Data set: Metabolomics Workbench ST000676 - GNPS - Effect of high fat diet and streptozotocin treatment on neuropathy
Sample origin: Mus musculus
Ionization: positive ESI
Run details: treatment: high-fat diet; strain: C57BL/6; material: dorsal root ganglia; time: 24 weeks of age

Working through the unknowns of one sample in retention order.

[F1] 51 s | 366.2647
88.112:999[C5H14N+] 366.265:313[C21H36NO4+ (precursor)] 325.173:78 279.096:49 331.261:43 88.076:28
Annotation: Best ion formula, uncertain: C21H36NO4+. Estimated probability 0.85.

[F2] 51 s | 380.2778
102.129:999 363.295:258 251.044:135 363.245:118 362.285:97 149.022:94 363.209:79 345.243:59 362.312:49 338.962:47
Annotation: Best ion formula, uncertain: C20H39NNaO4+. Another ion of the same compound would help confirm this. Some main peaks are unassigned, so the spectrum may be mixed.

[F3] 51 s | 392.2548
392.255:999[C21H34N3O4+ (precursor)] 374.242:351[C21H32N3O3+ loss of H2O] 308.198:350 149.024:207[C8H5O3+] 207.111:106 150.027:69 333.264:65 224.136:63 290.171:56 57.073:50
Annotation: Ion C21H34N3O4+, likely [M+H]+ of C21H33N3O4; structure open. A better scan would help confirm this. Estimated probability 0.81.
Candidates for C21H33N3O4 [M+H]+, with the chance of each: CC(C)(C)C(=O)Nc1cc(NC(=O)C(C)(C)C)c(O)c(NC(=O)C(C)(C)C)c1 (in silico) 0.16 | none of these 0.84

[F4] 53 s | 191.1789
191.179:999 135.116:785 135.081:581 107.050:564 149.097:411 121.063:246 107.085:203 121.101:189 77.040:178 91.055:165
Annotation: Composition C14H23+; not identified further. A better scan would help confirm this.

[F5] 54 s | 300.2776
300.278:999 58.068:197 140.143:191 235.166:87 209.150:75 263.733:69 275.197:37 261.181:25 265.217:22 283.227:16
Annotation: Unassigned.

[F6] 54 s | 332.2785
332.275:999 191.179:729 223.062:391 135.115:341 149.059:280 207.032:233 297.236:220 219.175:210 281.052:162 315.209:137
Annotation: Reads as siloxane background ion. A better scan would help confirm this. Estimated probability 0.93.

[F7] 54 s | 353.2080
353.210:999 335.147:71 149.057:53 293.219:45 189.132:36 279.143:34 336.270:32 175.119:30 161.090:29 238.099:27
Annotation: Unassigned.

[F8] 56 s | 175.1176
175.119:999[C6H15N4O2+ (precursor)] 70.066:420[C4H8N+] 116.071:152[C5H10NO2+ loss of CH5N3] 158.093:122[C6H12N3O2+ loss of NH3] 130.098:99[C5H12N3O+ loss of CH3NO] 60.057:82 112.090:21 133.103:18 72.082:17 160.106:12
Annotation: Tentatively Arginine, NC(N)=NCCCC(N)C(=O)O (C6H14N4O2, [M+H]+). Class: Carboxylic acids and derivatives. Estimated probability 0.51.
Candidates for C6H14N4O2 [M+H]+, with the chance of each: Arginine, NC(N)=NCCCC(N)C(=O)O 0.51 | none of these 0.49

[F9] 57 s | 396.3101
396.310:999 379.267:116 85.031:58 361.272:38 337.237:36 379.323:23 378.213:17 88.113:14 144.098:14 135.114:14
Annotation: Best ion formula, uncertain: C23H42NO4+.

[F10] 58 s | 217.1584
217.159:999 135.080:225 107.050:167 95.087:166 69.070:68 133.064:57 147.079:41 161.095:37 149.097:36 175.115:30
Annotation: Losses from the precursor: C4H8 to 161.095. Small ions: 107.050 C7H7O+, 69.070 C5H9+.

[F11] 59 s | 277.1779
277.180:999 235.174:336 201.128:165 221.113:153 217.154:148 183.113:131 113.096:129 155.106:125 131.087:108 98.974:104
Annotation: Not annotated.

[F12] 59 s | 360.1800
163.075:999[C10H11O2+] 343.154:256[C20H23O5+ loss of NH3] 105.034:199[C7H5O+] 360.181:76[C20H26NO5+ (precursor)]
Annotation: [M+NH4]+ of C20H22O5; a weak lead is Di(propylene glycol) dibenzoate, CC(COCC(C)OC(=O)c1ccccc1)OC(=O)c1ccccc1 or something close to it. Estimated probability 0.58.
Candidates for C20H22O5 [M+NH4]+, with the chance of each: Di(propylene glycol) dibenzoate, CC(COCC(C)OC(=O)c1ccccc1)OC(=O)c1ccccc1 0.40 | 3-(3-benzoyloxypropoxy)propyl benzoate, O=C(OCCCOCCCOC(=O)c1ccccc1)c1ccccc1 0.08 | 2-(2-benzoyloxypropoxy)propyl benzoate, CC(COC(=O)c1ccccc1)OCC(C)OC(=O)c1ccccc1 0.04 | 2-(1-benzoyloxypropan-2-yloxy)propyl benzoate, CC(COC(=O)c1ccccc1)OC(C)COC(=O)c1ccccc1 0.03 | none of these 0.45

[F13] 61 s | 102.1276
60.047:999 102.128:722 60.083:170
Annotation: Best ion formula, uncertain: C6H16N+.

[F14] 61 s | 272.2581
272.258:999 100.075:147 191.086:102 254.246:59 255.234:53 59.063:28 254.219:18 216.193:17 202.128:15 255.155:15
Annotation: A weak lead: NAE 14:0, C16H33NO2, [M+H]+.

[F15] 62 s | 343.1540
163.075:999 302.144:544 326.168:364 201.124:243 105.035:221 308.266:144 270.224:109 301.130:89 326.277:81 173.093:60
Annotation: Tentatively Di(propylene glycol) dibenzoate, CC(COCC(C)OC(=O)c1ccccc1)OC(=O)c1ccccc1 (C20H22O5, [M+H]+).

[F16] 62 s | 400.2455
88.112:999[C5H14N+] 400.247:555[C22H35NNaO4+ (precursor)] 351.260:79 275.273:75[C20H35+] 318.118:69 382.290:61 365.271:60 264.260:57 323.270:50 382.313:48
Annotation: Best ion formula, uncertain: C22H35NNaO4+. Another ion of the same compound would help confirm this. Estimated probability 0.78.

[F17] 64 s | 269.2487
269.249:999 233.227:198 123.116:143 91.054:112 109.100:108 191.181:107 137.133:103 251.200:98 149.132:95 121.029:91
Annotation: Best ion formula, uncertain: C17H33O2+. A better scan would help confirm this.

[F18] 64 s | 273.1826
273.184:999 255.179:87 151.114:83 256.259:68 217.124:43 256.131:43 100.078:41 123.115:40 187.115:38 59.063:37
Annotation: Best ion formula, uncertain: C16H26NaO2+. Another ion of the same compound would help confirm this.

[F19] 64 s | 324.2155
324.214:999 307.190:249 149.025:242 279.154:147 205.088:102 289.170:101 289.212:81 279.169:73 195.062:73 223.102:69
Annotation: Losses from the precursor: NH3 to 307.190.

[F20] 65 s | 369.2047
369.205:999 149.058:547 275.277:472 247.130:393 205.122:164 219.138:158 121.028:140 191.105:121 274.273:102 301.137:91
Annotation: Best ion formula, uncertain: C23H29O4+. A better scan would help confirm this.

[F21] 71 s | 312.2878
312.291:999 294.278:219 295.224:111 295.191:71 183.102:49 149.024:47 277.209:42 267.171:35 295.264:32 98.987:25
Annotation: Best ion formula, uncertain: C19H38NO2+. A better scan would help confirm this.

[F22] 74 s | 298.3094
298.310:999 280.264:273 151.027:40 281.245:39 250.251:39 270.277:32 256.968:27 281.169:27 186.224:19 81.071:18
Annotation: Best ion formula, uncertain: C19H40NO+. A better scan would help confirm this.

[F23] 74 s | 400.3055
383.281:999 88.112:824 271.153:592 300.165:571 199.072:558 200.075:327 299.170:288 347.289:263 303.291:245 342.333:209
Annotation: Best ion formula, uncertain: C22H42NO5+.

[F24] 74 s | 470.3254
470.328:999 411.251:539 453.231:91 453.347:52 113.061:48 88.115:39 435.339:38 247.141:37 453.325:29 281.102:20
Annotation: Losses from the precursor: C3H9N to 411.251. Small ions: 113.061 C6H9O2+. Candidate ion formulas, none certain: C29H44NO4+ (score 0.27, explains 42%).

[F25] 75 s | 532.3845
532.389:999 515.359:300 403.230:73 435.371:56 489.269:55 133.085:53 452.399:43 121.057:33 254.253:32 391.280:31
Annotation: Losses from the precursor: NH3 to 515.359. Candidate ion formulas, none certain: C28H54NO8+ (score 0.56, explains 51%). The first would be C28H50O8 as [M+NH4]+. If C28H54NO8+: main product ions: 515.359 C28H51O8+, 403.230 C20H35O8+.

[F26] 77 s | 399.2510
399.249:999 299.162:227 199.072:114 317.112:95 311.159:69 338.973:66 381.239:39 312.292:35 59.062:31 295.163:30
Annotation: Tentatively Tri(butoxyethyl)phosphate, CCCCOCCOP(=O)(OCCOCCCC)OCCOCCCC (C18H39O7P, [M+H]+).

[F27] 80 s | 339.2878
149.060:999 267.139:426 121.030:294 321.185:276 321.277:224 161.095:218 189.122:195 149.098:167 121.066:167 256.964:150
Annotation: Losses from the precursor: H2O to 321.277.

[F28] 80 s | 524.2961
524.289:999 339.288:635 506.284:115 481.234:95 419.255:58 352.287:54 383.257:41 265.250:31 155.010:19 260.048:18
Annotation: Losses from the precursor: H2O to 506.284. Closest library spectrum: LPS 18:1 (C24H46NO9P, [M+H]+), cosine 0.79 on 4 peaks; too weak to name it. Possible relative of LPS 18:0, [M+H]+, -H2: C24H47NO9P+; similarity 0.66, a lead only.

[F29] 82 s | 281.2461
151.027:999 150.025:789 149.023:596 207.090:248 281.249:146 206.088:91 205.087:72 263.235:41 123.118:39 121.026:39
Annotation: Best ion formula, uncertain: C18H33O2+. Another ion of the same compound would help confirm this. Some main peaks are unassigned, so the spectrum may be mixed.

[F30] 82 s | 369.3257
369.326:999[C25H41N2+ (precursor)] 284.238:350[C20H30N+ loss of C5H11N] 312.269:327[C22H34N+ loss of C3H7N] 255.210:138[C19H27+] 171.116:104[C13H15+] 327.079:29 183.119:27 199.147:11 269.230:10 239.170:9
Annotation: Ion C25H41N2+, likely [M+H]+ of C25H40N2; structure open. Estimated probability 0.89.
